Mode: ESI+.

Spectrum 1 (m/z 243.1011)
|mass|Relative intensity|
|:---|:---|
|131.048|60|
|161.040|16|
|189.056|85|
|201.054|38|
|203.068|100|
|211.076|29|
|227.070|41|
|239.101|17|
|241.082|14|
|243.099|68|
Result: Composition C15H15O3+; not identified further. tR 229 s.

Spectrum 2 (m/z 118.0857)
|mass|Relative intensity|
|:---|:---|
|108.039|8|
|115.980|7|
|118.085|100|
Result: Ion formula probably C5H12NO2+. A better scan would help confirm this. tR 232 s.

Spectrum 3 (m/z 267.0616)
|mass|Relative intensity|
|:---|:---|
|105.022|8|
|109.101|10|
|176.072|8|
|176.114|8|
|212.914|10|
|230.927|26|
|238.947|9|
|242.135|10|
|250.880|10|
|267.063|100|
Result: Composition C14H12NaO4+; not identified further. Another ion of the same compound would help confirm this. tR 232 s.

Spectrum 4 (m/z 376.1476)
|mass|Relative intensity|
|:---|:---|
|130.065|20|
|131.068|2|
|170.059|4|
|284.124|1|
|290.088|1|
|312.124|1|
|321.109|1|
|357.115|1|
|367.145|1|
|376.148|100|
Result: Ion formula probably C22H22N3OS+. A better scan would help confirm this. (p = 0.71). tR 236 s.
Peaks: 376.148 C22H22N3OS+ precursor | 170.059 C11H8NO+ | 130.065 C9H8N+

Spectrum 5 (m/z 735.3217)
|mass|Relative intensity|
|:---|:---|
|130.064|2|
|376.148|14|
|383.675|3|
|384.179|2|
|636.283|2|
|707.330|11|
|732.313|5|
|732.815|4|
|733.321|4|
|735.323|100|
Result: Tentatively Citrusin II, CC1NC(=O)C2CCCN2C(=O)CNC(=O)CNC(=O)C(Cc2c[nH]c3ccccc23)NC(=O)C(Cc2ccccc2)NC(=O)C2CCCN2C1=O or a related isomer (C37H44N8O7, [M+Na]+). Class: Carboxylic acids and derivatives. (p = 0.51). tR 236 s.
Peaks: 707.330 C36H44N8NaO6+ loss of CO | 130.064 C9H8N+

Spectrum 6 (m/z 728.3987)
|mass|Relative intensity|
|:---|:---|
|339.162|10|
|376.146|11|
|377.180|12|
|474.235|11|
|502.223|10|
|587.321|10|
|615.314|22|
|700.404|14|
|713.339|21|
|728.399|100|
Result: Ion formula probably C36H54N7O9+. (p = 0.60). tR 237 s.
Structure candidates for C36H53N7O9 [M+H]+, most likely first: CC(C)CC1NC(=O)C(Cc2ccc(O)cc2)NC(=O)CNC(=O)C(CO)NC(=O)C2CCCN2C(=O)C2CCCN2C(=O)C(CC(C)C)NC1=O 0.15 | other 0.85
Peaks: 728.399 C36H54N7O9+ precursor | 700.404 C35H54N7O8+ loss of CO | 502.223 C19H32N7O9+

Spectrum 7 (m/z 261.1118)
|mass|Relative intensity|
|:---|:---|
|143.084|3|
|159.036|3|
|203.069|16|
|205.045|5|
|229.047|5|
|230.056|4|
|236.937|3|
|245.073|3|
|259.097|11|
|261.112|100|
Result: Ion formula probably C15H17O4+. tR 238 s.

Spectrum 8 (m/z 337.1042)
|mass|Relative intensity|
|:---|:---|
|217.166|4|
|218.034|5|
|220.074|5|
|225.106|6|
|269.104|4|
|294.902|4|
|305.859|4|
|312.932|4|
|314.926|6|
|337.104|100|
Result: Ion formula probably C18H18NaO5+. A better scan would help confirm this. tR 242 s.

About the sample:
Organism: Citrus sinensis
MS platform: maXis 4G
Preparation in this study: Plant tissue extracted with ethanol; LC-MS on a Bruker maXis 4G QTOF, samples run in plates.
Material: Leaf
Hlb disease rating: 5
Genotype: rootstock: Swingle
Strain: Valencia
Health: Sick
Dataset: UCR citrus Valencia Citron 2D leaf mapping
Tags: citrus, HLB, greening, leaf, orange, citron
